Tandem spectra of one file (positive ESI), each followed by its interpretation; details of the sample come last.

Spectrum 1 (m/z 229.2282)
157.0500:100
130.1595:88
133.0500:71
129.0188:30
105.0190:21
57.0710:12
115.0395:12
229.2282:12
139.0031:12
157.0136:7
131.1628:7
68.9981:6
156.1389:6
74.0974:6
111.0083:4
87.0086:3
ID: Likely formula C13H28N2O ([M+H]+, ion C13H29N2O+). Much of the strong signal is not assigned to this ion. Observed at 611 s.

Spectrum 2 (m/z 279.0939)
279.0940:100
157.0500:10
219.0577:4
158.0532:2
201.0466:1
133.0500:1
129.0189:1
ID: Best ion formula, uncertain: C18H16OP+. Observed at 590 s.

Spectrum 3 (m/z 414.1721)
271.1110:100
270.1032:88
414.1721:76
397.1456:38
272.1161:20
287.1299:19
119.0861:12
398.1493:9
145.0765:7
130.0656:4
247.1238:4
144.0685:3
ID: Losses from the precursor: NH3 to 397.1456. Candidate ion formulas, none certain: C24H26ClN3Na+ (94% of fragment height). If right, neutral C24H26ClN3, [M+Na]+. Under C24H26ClN3Na+: main product ions: 397.1456 C24H23ClN2Na+, 287.1299 C15H21ClN2Na+, 145.0765 C9H9N2+, 130.0656 C9H8N+, 119.0861 C9H11+. Observed at 616 s.

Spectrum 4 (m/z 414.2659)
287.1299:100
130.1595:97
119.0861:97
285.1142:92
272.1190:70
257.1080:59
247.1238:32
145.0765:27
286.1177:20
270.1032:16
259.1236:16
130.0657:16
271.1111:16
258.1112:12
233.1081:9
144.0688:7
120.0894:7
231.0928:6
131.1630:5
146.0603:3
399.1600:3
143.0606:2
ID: Low-mass fragments fit 145.0765 C9H9N2+, 130.1595 C8H20N+, 130.0657 C9H8N+, 119.0861 C9H11+. Observed at 583 s.

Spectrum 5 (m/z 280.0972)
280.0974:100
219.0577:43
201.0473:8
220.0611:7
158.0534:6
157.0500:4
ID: Best ion formula, uncertain: C18H16OP+. What was isolated is the M+1 isotope of that ion. Observed at 610 s.

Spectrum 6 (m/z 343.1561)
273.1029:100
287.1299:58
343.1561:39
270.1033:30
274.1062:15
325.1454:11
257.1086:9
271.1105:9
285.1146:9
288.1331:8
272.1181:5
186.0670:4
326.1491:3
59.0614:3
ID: Losses from the precursor: H2O to 325.1454. Candidate ion formulas, none certain: C21H19N4O+ (66% of fragment height). If right, neutral C21H18N4O, [M+H]+. Under C21H19N4O+: assigned ions: 325.1454 C21H17N4+, 287.1299 C18H15N4+, 285.1146 C18H13N4+, 273.1029 C18H13N2O+, 270.1033 C18H12N3+, 257.1086 C18H13N2+. Observed at 582 s.

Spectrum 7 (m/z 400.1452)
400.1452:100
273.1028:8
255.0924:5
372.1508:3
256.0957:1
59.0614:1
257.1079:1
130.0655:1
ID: Losses from the precursor: CO to 372.1508. Low-mass fragments fit 130.0655 C9H8N+. Observed at 597 s.

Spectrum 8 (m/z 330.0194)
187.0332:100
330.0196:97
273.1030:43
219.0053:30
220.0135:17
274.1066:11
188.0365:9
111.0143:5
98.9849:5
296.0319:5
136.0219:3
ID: Best ion formula, uncertain: C15H12N3S3+. Estimated probability 0.66. Observed at 599 s.
Peak assignments: 330.0196 C15H12N3S3+ precursor | 296.0319 C15H10N3S2+ loss of H2S | 220.0135 C10H8N2S2+• | 219.0053 C10H7N2S2+ | 187.0332 C10H7N2S+

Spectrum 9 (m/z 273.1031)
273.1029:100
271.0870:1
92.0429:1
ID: Ion formula C18H13N2O+; adduct and structure open. This scan alone may not settle the call. Observed at 600 s.

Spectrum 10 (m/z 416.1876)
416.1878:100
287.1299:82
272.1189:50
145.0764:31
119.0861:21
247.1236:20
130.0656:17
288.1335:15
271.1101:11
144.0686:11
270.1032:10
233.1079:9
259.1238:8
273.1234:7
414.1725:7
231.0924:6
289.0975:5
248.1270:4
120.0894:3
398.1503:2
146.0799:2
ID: Low-mass fragments fit 145.0764 C9H9N2+, 130.0656 C9H8N+, 119.0861 C9H11+. Observed at 627 s.

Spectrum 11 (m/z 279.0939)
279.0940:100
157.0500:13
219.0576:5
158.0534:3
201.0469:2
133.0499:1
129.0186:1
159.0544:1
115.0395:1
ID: Best ion formula, uncertain: C18H16OP+. Observed at 624 s.

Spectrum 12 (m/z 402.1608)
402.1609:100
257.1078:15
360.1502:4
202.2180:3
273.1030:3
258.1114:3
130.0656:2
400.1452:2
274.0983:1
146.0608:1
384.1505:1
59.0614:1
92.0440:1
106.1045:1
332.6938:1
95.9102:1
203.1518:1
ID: Losses from the precursor: C2H2O to 360.1502. Low-mass fragments fit 130.0656 C9H8N+. Candidate ion formulas, none certain: C27H20N3O+ (63% of fragment height). Observed at 585 s.

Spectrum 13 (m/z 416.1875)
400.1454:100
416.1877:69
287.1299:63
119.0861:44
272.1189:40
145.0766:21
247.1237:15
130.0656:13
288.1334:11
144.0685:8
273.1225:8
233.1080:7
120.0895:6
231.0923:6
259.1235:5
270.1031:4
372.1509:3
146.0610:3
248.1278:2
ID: Low-mass fragments fit 145.0766 C9H9N2+, 130.0656 C9H8N+, 119.0861 C9H11+. Observed at 588 s.

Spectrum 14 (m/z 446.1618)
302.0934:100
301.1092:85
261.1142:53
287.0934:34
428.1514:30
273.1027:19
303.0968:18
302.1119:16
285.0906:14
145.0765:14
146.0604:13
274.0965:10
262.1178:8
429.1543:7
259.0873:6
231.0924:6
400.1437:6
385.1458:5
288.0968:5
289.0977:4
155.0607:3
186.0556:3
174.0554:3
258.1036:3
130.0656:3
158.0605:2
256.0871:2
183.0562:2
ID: Losses from the precursor: H2O to 428.1514. Low-mass fragments fit 145.0765 C9H9N2+. Candidate ion formulas, none certain: C19H24N7O4S+ (89% of fragment height). Observed at 615 s.

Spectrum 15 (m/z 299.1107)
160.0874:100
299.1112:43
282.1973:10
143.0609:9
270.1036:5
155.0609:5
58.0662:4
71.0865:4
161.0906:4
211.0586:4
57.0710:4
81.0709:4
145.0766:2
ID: [M+Na]+ of C12H20O7, probably Triethyl citrate, CCOC(=O)CC(O)(CC(=O)OCC)C(=O)OCC. Estimated probability 0.84. Observed at 603 s.
Structure candidates for C12H20O7 [M+Na]+, most likely first: Triethyl citrate, CCOC(=O)CC(O)(CC(=O)OCC)C(=O)OCC 0.84 | none of these 0.16
Peak assignments: 299.1112 C12H20NaO7+ precursor | 71.0865 C5H11+

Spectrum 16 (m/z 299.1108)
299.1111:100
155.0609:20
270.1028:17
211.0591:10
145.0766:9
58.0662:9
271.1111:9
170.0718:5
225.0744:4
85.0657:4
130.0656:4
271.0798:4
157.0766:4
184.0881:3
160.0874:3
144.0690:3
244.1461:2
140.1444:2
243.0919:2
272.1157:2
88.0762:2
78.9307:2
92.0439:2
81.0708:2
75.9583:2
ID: Ion formula C12H20NaO7+; adduct and structure open. This scan alone may not settle the call. Observed at 581 s.

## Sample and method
Organism: Homo sapiens
Mass spectrometer: Q Exactive
Sample: treatment: untreated; material: cultured cells
Project: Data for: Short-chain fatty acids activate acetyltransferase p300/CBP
